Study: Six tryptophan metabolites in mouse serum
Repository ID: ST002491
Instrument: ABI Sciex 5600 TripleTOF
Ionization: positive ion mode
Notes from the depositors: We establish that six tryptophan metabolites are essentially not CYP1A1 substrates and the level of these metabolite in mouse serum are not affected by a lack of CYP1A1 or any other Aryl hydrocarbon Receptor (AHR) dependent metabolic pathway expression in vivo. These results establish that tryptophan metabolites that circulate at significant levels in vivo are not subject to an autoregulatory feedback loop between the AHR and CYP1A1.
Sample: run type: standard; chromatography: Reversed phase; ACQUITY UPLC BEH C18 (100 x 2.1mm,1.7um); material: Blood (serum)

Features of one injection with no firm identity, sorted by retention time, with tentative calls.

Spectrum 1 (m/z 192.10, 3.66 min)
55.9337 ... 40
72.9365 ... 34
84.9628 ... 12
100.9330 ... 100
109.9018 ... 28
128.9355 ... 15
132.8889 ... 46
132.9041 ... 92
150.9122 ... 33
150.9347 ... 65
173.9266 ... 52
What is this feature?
Likely inorganic or metal-containing ion. Confidence 0.80.

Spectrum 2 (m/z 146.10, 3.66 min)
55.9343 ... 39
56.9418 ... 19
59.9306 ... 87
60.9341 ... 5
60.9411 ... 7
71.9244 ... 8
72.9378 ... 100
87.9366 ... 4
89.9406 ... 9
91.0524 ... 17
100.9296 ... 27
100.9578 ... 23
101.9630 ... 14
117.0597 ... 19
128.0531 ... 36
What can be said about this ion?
Likely inorganic or metal-containing ion. This scan alone may not settle the call. Confidence 0.78.

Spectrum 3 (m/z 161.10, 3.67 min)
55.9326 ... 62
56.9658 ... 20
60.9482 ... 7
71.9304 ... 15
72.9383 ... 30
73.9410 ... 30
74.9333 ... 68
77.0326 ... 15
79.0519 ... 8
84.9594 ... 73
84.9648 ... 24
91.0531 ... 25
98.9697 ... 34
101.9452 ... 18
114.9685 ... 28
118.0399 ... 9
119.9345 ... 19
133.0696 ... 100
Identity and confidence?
Likely inorganic or metal-containing ion. This scan alone may not settle the call. Confidence 0.78.
